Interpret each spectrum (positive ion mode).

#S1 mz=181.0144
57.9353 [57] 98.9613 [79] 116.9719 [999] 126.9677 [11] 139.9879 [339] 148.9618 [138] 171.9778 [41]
Likely inorganic or metal-containing ion. Confidence 0.80. Elutes at 9.1 min.

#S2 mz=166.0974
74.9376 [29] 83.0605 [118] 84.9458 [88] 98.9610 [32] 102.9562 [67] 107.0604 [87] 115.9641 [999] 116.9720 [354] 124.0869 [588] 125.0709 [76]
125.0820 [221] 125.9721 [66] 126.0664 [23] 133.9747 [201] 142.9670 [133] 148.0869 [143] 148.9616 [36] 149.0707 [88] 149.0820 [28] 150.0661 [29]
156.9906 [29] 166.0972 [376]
Tentative composition C8H12N3O+. This scan alone may not settle the call. Much of the strong signal is not assigned to this ion. Elutes at 9.1 min.

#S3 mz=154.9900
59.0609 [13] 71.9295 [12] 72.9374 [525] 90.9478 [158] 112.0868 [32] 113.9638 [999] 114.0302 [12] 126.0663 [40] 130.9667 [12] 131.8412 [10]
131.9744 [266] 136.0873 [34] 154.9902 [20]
Likely inorganic or metal-containing ion. Confidence 0.80. Elutes at 9.1 min.

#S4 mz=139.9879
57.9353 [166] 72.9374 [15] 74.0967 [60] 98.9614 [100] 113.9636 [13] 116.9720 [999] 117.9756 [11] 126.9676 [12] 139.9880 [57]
Reads as nickel adduct ion (NiC4H6N2+). Confidence 0.60. Elutes at 9.0 min.

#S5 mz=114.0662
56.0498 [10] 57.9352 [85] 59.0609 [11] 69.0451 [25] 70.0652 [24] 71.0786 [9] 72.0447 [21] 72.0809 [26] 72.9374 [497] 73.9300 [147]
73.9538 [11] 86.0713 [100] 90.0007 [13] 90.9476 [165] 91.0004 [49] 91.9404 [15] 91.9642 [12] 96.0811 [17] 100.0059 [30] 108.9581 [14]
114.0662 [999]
Ion formula C4H8N3O+; adduct and structure open. Elutes at 9.2 min.

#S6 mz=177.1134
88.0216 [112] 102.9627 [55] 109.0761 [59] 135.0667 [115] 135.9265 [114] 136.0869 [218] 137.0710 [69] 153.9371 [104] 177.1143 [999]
Tentative composition C9H13N4+. This scan alone may not settle the call. Elutes at 9.2 min.

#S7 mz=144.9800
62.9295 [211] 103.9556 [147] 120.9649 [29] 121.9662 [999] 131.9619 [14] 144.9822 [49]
Likely inorganic or metal-containing ion. This scan alone may not settle the call. Confidence 0.78. Elutes at 8.9 min.

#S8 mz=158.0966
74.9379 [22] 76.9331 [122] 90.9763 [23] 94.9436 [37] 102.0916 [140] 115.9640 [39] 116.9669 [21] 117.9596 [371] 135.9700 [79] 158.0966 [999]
Likely inorganic or metal-containing ion. Confidence 0.80. Elutes at 9.2 min.

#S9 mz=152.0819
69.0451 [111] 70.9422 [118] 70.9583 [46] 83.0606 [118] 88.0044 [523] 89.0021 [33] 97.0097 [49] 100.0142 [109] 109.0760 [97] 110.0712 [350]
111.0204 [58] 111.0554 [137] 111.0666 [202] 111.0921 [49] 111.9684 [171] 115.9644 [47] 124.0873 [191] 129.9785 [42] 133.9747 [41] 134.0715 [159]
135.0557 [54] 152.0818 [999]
Tentative composition C7H10N3O+. Confidence 0.72. Elutes at 9.0 min.
Peak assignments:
  69.0451 = C3H5N2+ loss of C4H5NO
  83.0606 = C4H7N2+ loss of C3H3NO
  109.0760 = C6H9N2+ loss of HNCO
  110.0712 = C5H8N3+ loss of C2H2O
  111.0554 = C5H7N2O+ loss of C2H3N
  124.0873 = C6H10N3+ loss of CO
  134.0715 = C7H8N3+ loss of H2O
  135.0557 = C7H7N2O+ loss of NH3
  152.0818 = C7H10N3O+ (precursor)

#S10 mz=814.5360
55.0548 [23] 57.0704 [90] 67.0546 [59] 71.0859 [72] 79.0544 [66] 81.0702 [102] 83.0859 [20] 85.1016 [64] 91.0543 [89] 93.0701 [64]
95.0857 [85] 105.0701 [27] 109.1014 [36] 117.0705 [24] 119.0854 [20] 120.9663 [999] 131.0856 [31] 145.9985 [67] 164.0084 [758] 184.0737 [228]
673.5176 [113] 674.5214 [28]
Tentative composition C45H78NNaO8P+. Confidence 0.54. Elutes at 8.9 min.
Peak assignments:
  57.0704 = C4H9+
  67.0546 = C5H7+
  71.0859 = C5H11+
  79.0544 = C6H7+
  81.0702 = C6H9+
  85.1016 = C6H13+
  91.0543 = C7H7+
  93.0701 = C7H9+
  95.0857 = C7H11+
  145.9985 = C2H6NNaO3P+
  164.0084 = C2H8NNaO4P+

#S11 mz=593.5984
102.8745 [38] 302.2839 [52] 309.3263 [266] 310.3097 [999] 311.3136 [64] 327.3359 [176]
Likely CCCCCCCCCCCCCCCCCC(=O)NCCNC(=O)CCCCCCCCCCCCCCCCC or a close isomer (C38H76N2O2, [M+H]+). Confidence 0.75. Elutes at 9.2 min.
Candidates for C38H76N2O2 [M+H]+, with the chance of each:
  CCCCCCCCCCCCCCCCCC(=O)NCCNC(=O)CCCCCCCCCCCCCCCCC 75%
  not listed 25%
Peak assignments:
  302.2839 = C21H36N+
  309.3263 = C20H41N2+
  310.3097 = C20H40NO+

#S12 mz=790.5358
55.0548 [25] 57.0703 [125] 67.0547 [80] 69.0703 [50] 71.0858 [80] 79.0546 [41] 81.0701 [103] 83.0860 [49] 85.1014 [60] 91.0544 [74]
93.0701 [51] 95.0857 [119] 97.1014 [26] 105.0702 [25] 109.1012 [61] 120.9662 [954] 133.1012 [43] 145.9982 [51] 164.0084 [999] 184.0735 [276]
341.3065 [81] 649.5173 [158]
Tentative composition C43H78NNaO8P+. Confidence 0.58. Elutes at 9.1 min.
Peak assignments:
  57.0703 = C4H9+
  67.0547 = C5H7+
  69.0703 = C5H9+
  71.0858 = C5H11+
  79.0546 = C6H7+
  81.0701 = C6H9+
  83.0860 = C6H11+
  85.1014 = C6H13+
  91.0544 = C7H7+
  93.0701 = C7H9+
  95.0857 = C7H11+
  109.1012 = C8H13+
  133.1012 = C10H13+
  145.9982 = C2H6NNaO3P+
  164.0084 = C2H8NNaO4P+
  341.3065 = C21H41O3+

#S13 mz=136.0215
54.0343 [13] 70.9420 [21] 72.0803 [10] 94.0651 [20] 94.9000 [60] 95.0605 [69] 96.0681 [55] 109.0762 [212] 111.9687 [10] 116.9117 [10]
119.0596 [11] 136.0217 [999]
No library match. No formula scored well. Elutes at 8.9 min.

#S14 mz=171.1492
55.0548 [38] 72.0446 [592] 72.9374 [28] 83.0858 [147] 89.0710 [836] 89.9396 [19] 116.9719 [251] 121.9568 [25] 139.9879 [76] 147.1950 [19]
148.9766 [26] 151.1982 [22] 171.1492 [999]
[M+H]+ of C9H18N2O; best candidate, uncertain: 3-Cyclohexyl-1,1-dimethylurea, CN(C)C(=O)NC1CCCCC1. Confidence 0.58. Elutes at 9.1 min.
Candidates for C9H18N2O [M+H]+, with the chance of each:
  3-Cyclohexyl-1,1-dimethylurea, CN(C)C(=O)NC1CCCCC1 58%
  not listed 42%
Peak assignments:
  55.0548 = C4H7+ loss of C5H12N2O
  72.0446 = C3H6NO+ loss of C6H13N
  83.0858 = C6H11+ loss of C3H8N2O
  89.0710 = C3H9N2O+ loss of C6H10
  171.1492 = C9H19N2O+ (precursor)

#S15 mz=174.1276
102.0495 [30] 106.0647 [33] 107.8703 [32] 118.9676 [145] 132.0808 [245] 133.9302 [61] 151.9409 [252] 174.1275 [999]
Ion C12H16N+, likely [M+H]+ of C12H15N; structure open. Elutes at 9.2 min.

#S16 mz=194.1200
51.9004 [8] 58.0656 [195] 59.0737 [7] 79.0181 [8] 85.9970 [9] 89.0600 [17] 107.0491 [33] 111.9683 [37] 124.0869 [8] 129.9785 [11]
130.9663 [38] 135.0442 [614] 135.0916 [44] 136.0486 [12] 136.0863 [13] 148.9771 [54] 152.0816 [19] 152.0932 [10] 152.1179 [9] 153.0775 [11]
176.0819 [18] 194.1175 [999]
Ion C11H16NO2+, likely [M+H]+ of C11H15NO2; structure open. Confidence 0.86. Elutes at 8.9 min.
Candidates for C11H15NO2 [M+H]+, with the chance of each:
  Butyl 4-aminobenzoate, CCCCOC(=O)c1ccc(N)cc1 35%
  pentyl pyridine-4-carboxylate, CCCCCOC(=O)c1ccncc1 4%
  not listed 61%
Peak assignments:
  58.0656 = C3H8N+ loss of C8H8O2
  107.0491 = C7H7O+ loss of C4H9NO
  135.0442 = C8H7O2+ loss of C3H9N
  194.1175 = C11H16NO2+ (precursor)

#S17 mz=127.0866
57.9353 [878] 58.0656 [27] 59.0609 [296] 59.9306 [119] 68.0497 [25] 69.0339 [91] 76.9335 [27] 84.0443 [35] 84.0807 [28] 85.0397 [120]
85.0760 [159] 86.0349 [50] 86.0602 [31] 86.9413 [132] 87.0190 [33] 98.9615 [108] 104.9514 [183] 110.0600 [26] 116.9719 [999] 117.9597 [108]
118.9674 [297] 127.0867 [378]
Ion C6H11N2O+, likely [M+H]+ of C6H10N2O; structure open. Elutes at 9.2 min.

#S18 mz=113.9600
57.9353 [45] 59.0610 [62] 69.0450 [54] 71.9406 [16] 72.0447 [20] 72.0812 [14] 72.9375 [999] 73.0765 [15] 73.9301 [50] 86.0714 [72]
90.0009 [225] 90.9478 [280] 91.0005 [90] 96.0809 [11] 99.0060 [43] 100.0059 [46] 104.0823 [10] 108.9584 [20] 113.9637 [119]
Likely inorganic or metal-containing ion. This scan alone may not settle the call. Confidence 0.78. Elutes at 9.0 min.

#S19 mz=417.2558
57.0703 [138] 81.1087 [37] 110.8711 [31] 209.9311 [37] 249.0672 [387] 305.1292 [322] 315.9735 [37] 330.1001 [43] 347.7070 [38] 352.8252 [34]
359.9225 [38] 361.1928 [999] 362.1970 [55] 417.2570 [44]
Ion C25H38O3P+, likely [M+H]+ of C25H37O3P; structure open. Confidence 0.90. Elutes at 9.1 min.
Candidates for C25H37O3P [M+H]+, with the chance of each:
  CC(C)(C)c1ccc(OP(C)(=O)Oc2ccc(C(C)(C)C)cc2C(C)(C)C)cc1 (in silico) 8%
  Cc1ccc(OP(O)Oc2ccc(C(C)(C)C)cc2C(C)(C)C)c(C(C)(C)C)c1 5%
  Cc1cc(C(C)(C)C)ccc1OP(O)Oc1ccc(C(C)(C)C)cc1C(C)(C)C 4%
  not listed 83%
Peak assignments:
  57.0703 = C4H9+
  249.0672 = C13H14O3P+ loss of C12H24
  361.1928 = C21H30O3P+ loss of C4H8
  417.2570 = C25H38O3P+ (precursor)

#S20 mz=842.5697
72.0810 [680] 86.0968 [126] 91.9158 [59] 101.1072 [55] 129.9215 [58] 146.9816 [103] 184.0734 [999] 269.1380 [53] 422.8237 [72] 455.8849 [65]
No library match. No formula scored well. Fragments with one fitting formula: 101.1072 C5H13N2+, 86.0968 C5H12N+, 72.0810 C4H10N+. Elutes at 9.1 min.

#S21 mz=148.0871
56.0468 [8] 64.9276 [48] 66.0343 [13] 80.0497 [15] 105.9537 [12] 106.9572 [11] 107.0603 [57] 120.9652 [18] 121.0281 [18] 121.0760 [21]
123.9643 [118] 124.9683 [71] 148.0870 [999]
Tentative composition C8H10N3+. Elutes at 9.0 min.

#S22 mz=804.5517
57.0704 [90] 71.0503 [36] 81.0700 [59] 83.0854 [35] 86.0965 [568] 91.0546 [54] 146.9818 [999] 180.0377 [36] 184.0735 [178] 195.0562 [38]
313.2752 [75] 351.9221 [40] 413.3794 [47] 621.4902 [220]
Ion C44H80NNaO8P+, likely [M+Na]+ of C44H80NO8P; structure open. Class: Glycerophospholipids. Confidence 0.73. Elutes at 9.1 min.
Peak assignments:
  57.0704 = C4H9+
  81.0700 = C6H9+
  86.0965 = C5H12N+
  91.0546 = C7H7+
  146.9818 = C2H5NaO4P+
  413.3794 = C29H49O+
  621.4902 = C41H65O4+ loss of C3H15NNaO4P

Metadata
Organism or sample type: Mus musculus
Instrument: Q Exactive
Preparation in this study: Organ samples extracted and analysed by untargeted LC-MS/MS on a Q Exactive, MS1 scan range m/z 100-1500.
Sex: female
Material: brain
Data set: ABX 3D Mouse Plates 22-28
Tags: 3DMouse
